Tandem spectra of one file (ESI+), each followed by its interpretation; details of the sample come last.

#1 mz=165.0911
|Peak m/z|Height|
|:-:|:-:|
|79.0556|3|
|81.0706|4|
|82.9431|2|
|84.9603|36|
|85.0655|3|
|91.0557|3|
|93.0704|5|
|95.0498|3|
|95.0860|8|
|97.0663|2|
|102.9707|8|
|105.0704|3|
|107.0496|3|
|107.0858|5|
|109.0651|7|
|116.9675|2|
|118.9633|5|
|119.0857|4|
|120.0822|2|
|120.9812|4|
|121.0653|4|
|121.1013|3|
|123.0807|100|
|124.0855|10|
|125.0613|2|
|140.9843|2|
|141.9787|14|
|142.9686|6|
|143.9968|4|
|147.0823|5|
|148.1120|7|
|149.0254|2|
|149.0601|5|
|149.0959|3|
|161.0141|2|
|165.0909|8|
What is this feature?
Ion C10H13O2+, likely [M+H]+ of C10H12O2; structure open. Retention 1.2 min.
Peaks: 165.0909 precursor; 149.0601 C9H9O2+ loss of CH4; 119.0857 C9H11+ loss of CH2O2; 109.0651 C7H9O+ loss of C3H4O; 107.0858 C8H11+ loss of C2H2O2; 95.0860 C7H11+ loss of C3H2O2; 93.0704 C7H9+ loss of C3H4O2

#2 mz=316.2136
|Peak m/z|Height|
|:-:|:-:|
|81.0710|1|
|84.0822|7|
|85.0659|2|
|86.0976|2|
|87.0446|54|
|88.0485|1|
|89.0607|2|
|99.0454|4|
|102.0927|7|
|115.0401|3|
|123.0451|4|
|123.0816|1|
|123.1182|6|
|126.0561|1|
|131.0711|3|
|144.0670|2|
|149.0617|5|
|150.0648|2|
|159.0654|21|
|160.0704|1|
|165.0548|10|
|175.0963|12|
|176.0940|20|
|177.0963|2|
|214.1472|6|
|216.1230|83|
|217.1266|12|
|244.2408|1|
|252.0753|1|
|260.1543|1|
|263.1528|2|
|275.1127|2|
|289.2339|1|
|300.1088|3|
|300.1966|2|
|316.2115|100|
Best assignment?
Fragments with one fitting formula: 159.0654 C7H11O4+, 87.0446 C4H7O2+. No formula scored well. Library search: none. Retention 1.3 min.

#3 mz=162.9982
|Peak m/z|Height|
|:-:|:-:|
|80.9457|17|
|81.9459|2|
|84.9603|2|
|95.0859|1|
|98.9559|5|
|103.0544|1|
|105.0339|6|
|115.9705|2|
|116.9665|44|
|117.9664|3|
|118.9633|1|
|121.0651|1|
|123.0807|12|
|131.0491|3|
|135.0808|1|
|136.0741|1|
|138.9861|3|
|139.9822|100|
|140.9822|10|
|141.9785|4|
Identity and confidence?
Reads as inorganic or metal-containing ion. Retention 1.3 min.

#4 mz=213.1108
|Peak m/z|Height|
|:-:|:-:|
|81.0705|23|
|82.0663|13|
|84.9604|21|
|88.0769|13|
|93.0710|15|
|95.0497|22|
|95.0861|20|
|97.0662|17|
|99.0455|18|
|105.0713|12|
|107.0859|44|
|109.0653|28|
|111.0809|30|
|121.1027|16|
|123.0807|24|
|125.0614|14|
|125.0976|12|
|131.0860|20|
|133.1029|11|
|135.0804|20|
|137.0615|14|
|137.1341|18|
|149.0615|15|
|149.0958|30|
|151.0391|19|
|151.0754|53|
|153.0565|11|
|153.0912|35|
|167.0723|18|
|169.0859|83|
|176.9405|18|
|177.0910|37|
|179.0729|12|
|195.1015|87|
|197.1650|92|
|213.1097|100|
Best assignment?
Precursor loses H2O to 195.1015, 2 H2O to 177.0910, CH2O2 + H2O to 149.0958. Fragments with one fitting formula: 111.0809 C7H11O+, 109.0653 C7H9O+, 107.0859 C8H11+, 95.0861 C7H11+, 95.0497 C6H7O+. No formula scored well. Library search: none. Retention 1.3 min.

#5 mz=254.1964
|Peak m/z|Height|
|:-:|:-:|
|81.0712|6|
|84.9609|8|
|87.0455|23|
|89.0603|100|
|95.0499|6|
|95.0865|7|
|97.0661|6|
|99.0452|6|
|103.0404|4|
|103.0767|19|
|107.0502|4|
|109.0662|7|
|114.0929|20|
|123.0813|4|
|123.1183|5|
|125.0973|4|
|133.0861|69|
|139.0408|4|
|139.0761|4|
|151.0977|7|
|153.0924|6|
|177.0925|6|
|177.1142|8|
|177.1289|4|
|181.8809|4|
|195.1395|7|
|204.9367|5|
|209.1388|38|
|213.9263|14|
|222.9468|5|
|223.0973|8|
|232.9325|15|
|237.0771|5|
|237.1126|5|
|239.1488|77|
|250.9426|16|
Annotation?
Tentative composition C11H28NO5+. Retention 1.2 min.
Peaks: 209.1388 C9H21O5+ loss of C2H7N; 107.0502 C7H7O+; 95.0865 C7H11+; 95.0499 C6H7O+; 89.0603 C4H9O2+

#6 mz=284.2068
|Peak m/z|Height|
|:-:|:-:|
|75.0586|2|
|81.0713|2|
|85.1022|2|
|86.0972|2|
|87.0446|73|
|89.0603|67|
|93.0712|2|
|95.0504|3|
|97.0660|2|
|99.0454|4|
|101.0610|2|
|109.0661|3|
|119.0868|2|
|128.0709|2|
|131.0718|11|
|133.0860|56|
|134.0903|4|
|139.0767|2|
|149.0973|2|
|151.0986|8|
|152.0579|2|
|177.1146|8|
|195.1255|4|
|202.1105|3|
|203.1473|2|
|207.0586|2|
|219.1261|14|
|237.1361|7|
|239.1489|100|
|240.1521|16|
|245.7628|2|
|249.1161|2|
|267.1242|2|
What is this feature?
Tentative composition C12H30NO6+. Retention 1.3 min.
Structure candidates for C12H26O6 [M+NH4]+, most likely first: 3,6,9,12,15-Pentaoxaheptadecan-1-ol, CCOCCOCCOCCOCCOCCO (18%); CCOC(COCCOCCOCCO)OCC (in silico) (3%); none of these (79%)
Peaks: 239.1489 C10H23O6+ loss of C2H7N; 89.0603 C4H9O2+; 87.0446 C4H7O2+

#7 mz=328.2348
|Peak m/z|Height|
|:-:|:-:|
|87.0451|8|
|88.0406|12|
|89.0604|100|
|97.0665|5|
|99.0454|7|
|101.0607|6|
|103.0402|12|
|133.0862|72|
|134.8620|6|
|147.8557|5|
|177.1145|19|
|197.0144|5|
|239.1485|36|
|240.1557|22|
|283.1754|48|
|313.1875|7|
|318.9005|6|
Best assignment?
Tentatively CCOCCOCCOCCOCCOCCOCCO (C14H30O7, [M+NH4]+). Likely class: Organooxygen compounds. Retention 1.3 min.
Structure candidates for C14H30O7 [M+NH4]+, most likely first: CCOCCOCCOCCOCCOCCOCCO (59%); none of these (41%)
Peaks: 283.1754 C12H27O7+ loss of C2H7N; 239.1485 C10H23O6+ loss of C4H11NO; 177.1145 C11H15NO+•; 101.0607 C5H9O2+; 89.0604 C4H9O2+; 87.0451 C4H7O2+

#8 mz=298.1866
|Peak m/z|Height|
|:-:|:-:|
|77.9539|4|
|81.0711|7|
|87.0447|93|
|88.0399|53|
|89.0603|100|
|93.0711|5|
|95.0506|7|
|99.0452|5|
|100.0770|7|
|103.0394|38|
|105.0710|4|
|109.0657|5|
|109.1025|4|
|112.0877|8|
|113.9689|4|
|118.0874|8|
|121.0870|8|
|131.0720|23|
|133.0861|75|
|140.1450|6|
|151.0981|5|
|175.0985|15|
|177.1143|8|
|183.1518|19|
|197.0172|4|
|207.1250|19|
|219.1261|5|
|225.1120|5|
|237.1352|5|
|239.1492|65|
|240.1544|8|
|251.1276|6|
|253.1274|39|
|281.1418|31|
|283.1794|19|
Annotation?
Tentative composition C12H28NO7+. Retention 1.3 min.
Peaks: 253.1274 C10H21O7+ loss of C2H7N; 239.1492 C10H23O6+ loss of C2H5NO; 207.1250 C12H17NO2+•; 109.0657 C7H9O+; 103.0394 C4H7O3+; 89.0603 C4H9O2+; 87.0447 C4H7O2+

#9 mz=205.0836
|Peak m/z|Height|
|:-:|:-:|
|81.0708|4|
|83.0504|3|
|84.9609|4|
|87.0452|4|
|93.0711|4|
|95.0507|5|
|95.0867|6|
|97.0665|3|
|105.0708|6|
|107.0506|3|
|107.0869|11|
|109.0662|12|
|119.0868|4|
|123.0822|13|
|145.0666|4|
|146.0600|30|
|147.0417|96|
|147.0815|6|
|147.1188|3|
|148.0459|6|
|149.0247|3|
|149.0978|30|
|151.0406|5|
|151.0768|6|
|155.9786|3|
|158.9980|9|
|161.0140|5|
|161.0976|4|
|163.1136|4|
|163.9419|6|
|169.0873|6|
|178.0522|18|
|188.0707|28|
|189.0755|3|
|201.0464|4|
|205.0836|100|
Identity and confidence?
Composition C10H14NaO3+; not identified further. This scan alone may not settle the call. Retention 1.3 min.

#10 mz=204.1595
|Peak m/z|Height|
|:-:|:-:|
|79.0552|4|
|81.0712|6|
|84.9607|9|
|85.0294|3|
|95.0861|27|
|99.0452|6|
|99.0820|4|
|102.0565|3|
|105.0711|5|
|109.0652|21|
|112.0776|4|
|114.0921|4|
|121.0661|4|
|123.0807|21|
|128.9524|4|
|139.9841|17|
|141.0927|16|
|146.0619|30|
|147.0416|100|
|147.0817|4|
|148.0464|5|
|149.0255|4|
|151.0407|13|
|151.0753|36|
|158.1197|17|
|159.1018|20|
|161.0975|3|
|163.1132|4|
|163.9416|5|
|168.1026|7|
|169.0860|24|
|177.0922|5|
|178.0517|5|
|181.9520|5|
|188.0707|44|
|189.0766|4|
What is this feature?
Tentative composition C10H22NO3+. This scan alone may not settle the call. Some main peaks are unassigned, so the spectrum may be mixed. Retention 1.3 min.

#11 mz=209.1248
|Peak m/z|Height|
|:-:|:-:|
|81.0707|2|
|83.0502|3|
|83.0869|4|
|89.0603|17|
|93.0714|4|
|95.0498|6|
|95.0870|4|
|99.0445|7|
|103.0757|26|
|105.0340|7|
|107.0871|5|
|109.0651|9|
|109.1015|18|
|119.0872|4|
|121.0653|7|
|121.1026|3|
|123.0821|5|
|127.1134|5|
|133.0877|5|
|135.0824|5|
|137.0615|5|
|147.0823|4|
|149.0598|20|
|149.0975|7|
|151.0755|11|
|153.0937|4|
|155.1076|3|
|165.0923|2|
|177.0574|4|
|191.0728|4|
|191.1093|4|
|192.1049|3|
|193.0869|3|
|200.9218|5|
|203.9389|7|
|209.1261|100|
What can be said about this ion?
Composition C9H18N2NaO2+; not identified further. Another ion of the same compound would help confirm this. Retention 1.3 min.

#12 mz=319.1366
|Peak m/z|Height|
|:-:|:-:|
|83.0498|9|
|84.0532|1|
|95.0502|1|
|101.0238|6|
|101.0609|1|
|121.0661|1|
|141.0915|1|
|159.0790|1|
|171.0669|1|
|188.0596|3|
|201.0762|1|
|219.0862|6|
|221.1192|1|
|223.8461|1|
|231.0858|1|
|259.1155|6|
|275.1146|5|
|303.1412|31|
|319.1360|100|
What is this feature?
Tentative composition C12H24NaO8+. Retention 1.3 min.

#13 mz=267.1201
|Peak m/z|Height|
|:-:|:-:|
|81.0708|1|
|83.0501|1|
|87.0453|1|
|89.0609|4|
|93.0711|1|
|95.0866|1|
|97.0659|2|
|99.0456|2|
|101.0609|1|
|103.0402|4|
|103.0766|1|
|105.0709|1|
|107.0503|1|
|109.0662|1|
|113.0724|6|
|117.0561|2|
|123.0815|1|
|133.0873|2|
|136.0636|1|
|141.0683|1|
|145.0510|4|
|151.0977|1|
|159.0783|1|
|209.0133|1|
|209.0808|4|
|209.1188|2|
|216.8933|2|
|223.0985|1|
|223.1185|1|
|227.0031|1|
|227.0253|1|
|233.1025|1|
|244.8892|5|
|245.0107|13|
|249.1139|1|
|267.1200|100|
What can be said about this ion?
Tentative composition C12H20NaO5+. This scan alone may not settle the call. Retention 1.3 min.

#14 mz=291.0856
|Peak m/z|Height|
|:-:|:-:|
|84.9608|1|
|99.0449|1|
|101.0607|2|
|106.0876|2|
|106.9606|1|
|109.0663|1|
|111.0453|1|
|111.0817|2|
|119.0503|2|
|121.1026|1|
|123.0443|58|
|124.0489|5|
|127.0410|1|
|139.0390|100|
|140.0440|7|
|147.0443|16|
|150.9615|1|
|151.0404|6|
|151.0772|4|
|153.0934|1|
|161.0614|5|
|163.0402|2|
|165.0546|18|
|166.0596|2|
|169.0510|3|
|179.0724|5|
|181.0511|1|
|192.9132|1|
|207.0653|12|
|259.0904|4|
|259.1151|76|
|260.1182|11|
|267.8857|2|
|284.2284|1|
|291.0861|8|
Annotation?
Tentatively epicatechin, Oc1cc(O)c2c(c1)OC(c1ccc(O)c(O)c1)C(O)C2 (C15H14O6, [M+H]+). This scan alone may not settle the call. Retention 1.3 min.
Structure candidates for C15H14O6 [M+H]+, most likely first: epicatechin, Oc1cc(O)c2c(c1)OC(c1ccc(O)c(O)c1)C(O)C2 (57%); Oc1cc(O)c(CC2OC2c2ccc(O)c(O)c2)c(O)c1 (3%); 2-(2,3-dihydroxyphenyl)-3,4-dihydro-2H-chromene-3,5,7-triol, Oc1cc(O)c2c(c1)OC(c1cccc(O)c1O)C(O)C2 (3%); none of these (37%)
Peaks: 291.0861 precursor; 207.0653 C11H11O4+ loss of C4H4O2; 165.0546 C9H9O3+; 147.0443 C9H7O2+; 139.0390 C7H7O3+; 123.0443 C7H7O2+

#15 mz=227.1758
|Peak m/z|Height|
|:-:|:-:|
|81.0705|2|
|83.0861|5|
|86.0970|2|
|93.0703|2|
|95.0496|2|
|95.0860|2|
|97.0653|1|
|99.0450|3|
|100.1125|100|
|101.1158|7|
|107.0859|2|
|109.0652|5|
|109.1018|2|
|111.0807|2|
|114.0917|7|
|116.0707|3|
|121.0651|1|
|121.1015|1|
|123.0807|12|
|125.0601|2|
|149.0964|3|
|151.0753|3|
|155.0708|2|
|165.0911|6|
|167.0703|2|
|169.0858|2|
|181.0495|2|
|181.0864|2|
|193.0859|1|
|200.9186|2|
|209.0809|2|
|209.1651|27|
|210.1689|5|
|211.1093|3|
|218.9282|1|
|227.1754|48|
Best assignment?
Ion C12H23N2O2+, likely [M+H]+ of C12H22N2O2; structure open. Retention 1.3 min.
Structure candidates for C12H22N2O2 [M+H]+, most likely first: 1,8-diazacyclotetradecane-2,7-dione, O=C1CCCCC(=O)NCCCCCCN1 (43%); none of these (57%)
Peaks: 227.1754 precursor; 209.1651 C12H21N2O+ loss of H2O; 114.0917 C6H12NO+; 109.0652 C7H9O+; 100.1125 C6H14N+; 83.0861 C6H11+

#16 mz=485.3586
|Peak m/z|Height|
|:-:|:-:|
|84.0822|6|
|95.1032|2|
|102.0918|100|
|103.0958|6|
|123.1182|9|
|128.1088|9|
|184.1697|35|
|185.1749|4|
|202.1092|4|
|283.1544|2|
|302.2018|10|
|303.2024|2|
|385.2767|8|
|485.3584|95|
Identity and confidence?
[M+H]+ of C26H48N2O6; a weak lead is CC1(C)CC(OC(=O)CCC(=O)OC2CC(C)(C)N(CCO)C(C)(C)C2)CC(C)(C)N1CCO or something close to it. This scan alone may not settle the call. Retention 1.3 min.
Structure candidates for C26H48N2O6 [M+H]+, most likely first: CC1(C)CC(OC(=O)CCC(=O)OC2CC(C)(C)N(CCO)C(C)(C)C2)CC(C)(C)N1CCO (32%); CCON1C(C)(C)CC(OC(=O)CCC(=O)OC2CC(C)(C)N(OCC)C(C)(C)C2)CC1(C)C (5%); none of these (63%)
Peaks: 485.3584 precursor; 184.1697 C11H22NO+; 102.0918 C5H12NO+

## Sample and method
Listed for the study as a whole: Homo sapiens, environmental samples
MS platform: Orbitrap (Q-Exactive)
Preparation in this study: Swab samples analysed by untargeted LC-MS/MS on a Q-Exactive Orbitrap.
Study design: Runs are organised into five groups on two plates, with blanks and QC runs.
Material: swab
